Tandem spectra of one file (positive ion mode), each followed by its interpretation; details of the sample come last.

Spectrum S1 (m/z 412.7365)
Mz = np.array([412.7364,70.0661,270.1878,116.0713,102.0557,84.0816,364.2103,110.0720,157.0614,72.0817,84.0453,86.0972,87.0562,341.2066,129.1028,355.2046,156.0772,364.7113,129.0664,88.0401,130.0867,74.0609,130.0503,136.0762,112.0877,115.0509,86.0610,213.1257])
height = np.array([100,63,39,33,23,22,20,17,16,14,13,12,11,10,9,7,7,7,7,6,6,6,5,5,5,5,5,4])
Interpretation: Low-mass fragments fit 116.0713 C5H10NO2+, 102.0557 C4H8NO2+, 70.0661 C4H8N+. Commonly read as 70.0661 (proline immonium), though other structures fit. Retention time: 8.2 min.

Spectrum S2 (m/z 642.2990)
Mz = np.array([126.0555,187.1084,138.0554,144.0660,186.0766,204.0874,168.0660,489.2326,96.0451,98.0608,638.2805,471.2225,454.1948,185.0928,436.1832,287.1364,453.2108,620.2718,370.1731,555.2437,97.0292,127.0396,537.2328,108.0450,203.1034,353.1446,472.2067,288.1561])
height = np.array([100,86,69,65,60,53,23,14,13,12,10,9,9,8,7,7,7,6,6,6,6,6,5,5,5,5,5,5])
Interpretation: Ion C27H48NO16+, likely [M+H]+ of C27H47NO16; structure open. (p = 0.80). Retention time: 8.2 min.

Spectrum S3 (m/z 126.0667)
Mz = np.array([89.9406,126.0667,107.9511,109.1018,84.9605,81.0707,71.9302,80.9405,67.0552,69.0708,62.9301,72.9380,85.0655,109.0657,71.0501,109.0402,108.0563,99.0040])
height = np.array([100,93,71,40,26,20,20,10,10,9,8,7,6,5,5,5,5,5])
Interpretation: Peaks explained: 109.0402 C5H5N2O+, 108.0563 C5H6N3+, 71.0501 C4H7O+. Ion formula probably C5H8N3O+. Much of the strong signal is not assigned to this ion. Retention time: 8.3 min.

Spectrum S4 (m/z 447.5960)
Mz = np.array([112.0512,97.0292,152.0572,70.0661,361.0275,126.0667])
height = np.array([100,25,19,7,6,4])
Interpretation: Low-mass fragments fit 112.0512 C4H6N3O+, 97.0292 C5H5O2+, 70.0661 C4H8N+. Retention time: 8.3 min.

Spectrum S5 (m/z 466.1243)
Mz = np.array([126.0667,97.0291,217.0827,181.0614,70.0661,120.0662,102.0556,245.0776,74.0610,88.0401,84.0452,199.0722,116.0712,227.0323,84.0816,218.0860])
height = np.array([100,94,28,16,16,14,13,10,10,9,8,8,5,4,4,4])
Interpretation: Low-mass fragments fit 126.0667 C5H8N3O+, 97.0291 C5H5O2+, 70.0661 C4H8N+. Commonly read as 70.0661 (proline immonium), though other structures fit. Tentative formulas, best first: C16H25N3O11P+, score 0.15. Retention time: 8.3 min.

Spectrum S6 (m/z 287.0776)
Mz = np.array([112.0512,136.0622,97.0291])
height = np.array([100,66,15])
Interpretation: Low-mass fragments fit 136.0622 C5H6N5+, 112.0512 C4H6N3O+, 97.0291 C5H5O2+. Commonly read as 136.0622 (protonated adenine), though other structures fit. Retention time: 8.3 min.

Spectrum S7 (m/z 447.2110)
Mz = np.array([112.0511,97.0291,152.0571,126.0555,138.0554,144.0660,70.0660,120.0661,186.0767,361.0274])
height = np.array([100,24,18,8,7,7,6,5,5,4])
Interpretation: Low-mass fragments fit 126.0555 C6H8NO2+, 112.0511 C4H6N3O+, 97.0291 C5H5O2+. Retention time: 8.3 min.

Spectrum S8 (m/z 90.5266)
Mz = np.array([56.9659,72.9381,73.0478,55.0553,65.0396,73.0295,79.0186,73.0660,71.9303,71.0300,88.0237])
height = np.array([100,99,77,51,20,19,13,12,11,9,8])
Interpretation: Unassigned. Retention time: 8.3 min.

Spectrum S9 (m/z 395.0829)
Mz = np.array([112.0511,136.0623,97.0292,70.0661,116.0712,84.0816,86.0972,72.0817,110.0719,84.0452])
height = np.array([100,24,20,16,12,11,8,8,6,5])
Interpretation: Low-mass fragments fit 136.0623 C5H6N5+, 112.0511 C4H6N3O+, 97.0292 C5H5O2+. Commonly read as 136.0623 (protonated adenine), though other structures fit. Retention time: 8.4 min.

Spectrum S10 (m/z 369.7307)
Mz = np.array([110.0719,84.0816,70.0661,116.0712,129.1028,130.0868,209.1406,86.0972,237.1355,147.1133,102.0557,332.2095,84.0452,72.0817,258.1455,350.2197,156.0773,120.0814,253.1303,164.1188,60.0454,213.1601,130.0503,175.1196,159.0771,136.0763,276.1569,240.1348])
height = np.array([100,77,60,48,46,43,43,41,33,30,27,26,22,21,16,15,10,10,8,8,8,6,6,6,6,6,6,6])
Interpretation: Low-mass fragments fit 110.0719 C5H8N3+, 84.0816 C5H10N+, 70.0661 C4H8N+. Commonly read as 110.0719 (histidine immonium), 84.0816 (lysine or pipecolate immonium), 70.0661 (proline immonium), though other structures fit. Retention time: 8.4 min.

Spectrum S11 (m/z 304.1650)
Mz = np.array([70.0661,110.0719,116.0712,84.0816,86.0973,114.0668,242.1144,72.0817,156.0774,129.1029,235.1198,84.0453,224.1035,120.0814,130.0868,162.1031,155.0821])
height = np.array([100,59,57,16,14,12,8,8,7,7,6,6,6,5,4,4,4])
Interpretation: Low-mass fragments fit 116.0712 C5H10NO2+, 110.0719 C5H8N3+, 70.0661 C4H8N+. Commonly read as 110.0719 (histidine immonium), 70.0661 (proline immonium), though other structures fit. Retention time: 8.4 min.

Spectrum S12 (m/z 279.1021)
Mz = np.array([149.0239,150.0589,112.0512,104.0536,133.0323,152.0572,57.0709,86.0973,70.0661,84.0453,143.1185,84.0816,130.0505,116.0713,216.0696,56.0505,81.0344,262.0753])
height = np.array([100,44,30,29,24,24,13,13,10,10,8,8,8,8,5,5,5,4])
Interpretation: Precursor loses C5H7NO3 to 150.0589. Likely gamma-Glutamylmethionine, CSCCC(NC(=O)CCC(N)C(=O)O)C(=O)O or a close isomer (C10H18N2O5S, [M+H]+). (p = 0.89). Retention time: 8.4 min.
Candidates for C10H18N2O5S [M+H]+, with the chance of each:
- 0.30 gamma-Glutamylmethionine, CSCCC(NC(=O)CCC(N)C(=O)O)C(=O)O
- 0.70 something else

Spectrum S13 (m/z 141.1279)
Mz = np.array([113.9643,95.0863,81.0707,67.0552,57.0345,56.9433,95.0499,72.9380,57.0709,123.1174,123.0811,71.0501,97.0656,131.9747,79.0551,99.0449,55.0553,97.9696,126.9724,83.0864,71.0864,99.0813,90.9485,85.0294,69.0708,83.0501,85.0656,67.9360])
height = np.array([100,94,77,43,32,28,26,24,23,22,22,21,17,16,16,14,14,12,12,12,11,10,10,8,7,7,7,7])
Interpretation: Precursor loses H2O to 123.1174, C3H6 to 99.0813, C2H6O to 95.0863. Ion C9H17O+, likely [M+H]+ of C9H16O; structure open. (p = 0.98). Retention time: 8.4 min.

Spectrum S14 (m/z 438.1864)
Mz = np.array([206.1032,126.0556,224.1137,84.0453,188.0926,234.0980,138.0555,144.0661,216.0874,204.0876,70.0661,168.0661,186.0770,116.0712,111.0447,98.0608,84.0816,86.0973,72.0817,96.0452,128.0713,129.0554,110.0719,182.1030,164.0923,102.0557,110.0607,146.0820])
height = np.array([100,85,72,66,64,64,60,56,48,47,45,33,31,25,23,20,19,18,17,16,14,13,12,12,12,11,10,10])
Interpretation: Low-mass fragments fit 138.0555 C7H8NO2+, 126.0556 C6H8NO2+, 84.0453 C4H6NO+. Commonly read as 84.0453 (glutamate or glutamine fragment), though other structures fit. Retention time: 8.5 min.

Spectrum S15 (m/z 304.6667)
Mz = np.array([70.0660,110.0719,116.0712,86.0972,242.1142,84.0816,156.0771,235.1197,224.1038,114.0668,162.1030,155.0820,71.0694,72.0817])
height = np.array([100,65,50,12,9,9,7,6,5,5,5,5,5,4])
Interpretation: Low-mass fragments fit 86.0972 C5H12N+, 84.0816 C5H10N+, 70.0660 C4H8N+. Commonly read as 70.0660 (proline immonium), though other structures fit. Retention time: 8.5 min.

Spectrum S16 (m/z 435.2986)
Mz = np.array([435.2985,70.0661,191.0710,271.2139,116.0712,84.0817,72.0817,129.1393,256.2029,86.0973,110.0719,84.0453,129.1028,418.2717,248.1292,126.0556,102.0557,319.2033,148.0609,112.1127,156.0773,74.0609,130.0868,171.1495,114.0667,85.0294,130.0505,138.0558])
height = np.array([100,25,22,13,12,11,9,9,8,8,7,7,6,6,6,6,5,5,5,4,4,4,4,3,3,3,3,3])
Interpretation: Low-mass fragments fit 116.0712 C5H10NO2+, 84.0817 C5H10N+, 70.0661 C4H8N+. Commonly read as 84.0817 (lysine or pipecolate immonium), 70.0661 (proline immonium), though other structures fit. Tentative formulas, best first: C23H39N4O4+, score 0.79. Top candidate: [M+H]+ of C23H38N4O4. Retention time: 8.5 min.

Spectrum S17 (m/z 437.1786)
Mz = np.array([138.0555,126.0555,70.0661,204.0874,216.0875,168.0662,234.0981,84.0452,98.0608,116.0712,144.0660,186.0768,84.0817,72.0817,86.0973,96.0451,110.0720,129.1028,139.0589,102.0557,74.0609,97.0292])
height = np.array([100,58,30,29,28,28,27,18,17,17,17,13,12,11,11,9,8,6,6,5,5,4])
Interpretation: [M+H]+ of C17H28N2O11; a weak lead is (NAG)(anMUR)-None, CC(=O)NC1C(OC2C3COC(O3)C(N)C2OC(C)C(=O)O)OC(CO)C(O)C1O or something close to it. (p = 0.59). Retention time: 8.5 min.
Candidates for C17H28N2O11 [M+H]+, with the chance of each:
- 0.13 (NAG)(anMUR)-None, CC(=O)NC1C(OC2C3COC(O3)C(N)C2OC(C)C(=O)O)OC(CO)C(O)C1O
- 0.87 something else

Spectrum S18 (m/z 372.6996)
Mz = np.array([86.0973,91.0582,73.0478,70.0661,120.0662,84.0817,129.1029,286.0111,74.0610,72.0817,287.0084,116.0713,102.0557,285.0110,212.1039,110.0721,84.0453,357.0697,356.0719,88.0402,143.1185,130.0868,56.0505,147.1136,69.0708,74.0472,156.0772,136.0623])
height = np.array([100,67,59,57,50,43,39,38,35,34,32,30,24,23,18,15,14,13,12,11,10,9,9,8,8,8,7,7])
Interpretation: Low-mass fragments fit 120.0662 C4H10NO3+, 86.0973 C5H12N+, 70.0661 C4H8N+. Commonly read as 86.0973 (leucine or isoleucine immonium), 70.0661 (proline immonium), though other structures fit. Retention time: 8.5 min.

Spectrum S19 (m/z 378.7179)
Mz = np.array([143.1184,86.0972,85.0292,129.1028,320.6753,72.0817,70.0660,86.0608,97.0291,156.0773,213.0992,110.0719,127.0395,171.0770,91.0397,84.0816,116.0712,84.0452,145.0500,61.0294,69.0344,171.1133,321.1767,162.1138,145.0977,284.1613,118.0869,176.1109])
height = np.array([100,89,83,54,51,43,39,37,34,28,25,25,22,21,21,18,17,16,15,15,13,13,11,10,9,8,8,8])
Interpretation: Low-mass fragments fit 129.1028 C6H13N2O+, 86.0972 C5H12N+, 85.0292 C4H5O2+. Commonly read as 86.0972 (leucine or isoleucine immonium), though other structures fit. Retention time: 8.6 min.

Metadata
Source given for the study: C57BL/6
Mass spectrometer: Q-Exactive
Study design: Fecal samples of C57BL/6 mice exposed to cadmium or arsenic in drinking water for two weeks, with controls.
Method: nanoLC Q-Exactive positive DDA
Study: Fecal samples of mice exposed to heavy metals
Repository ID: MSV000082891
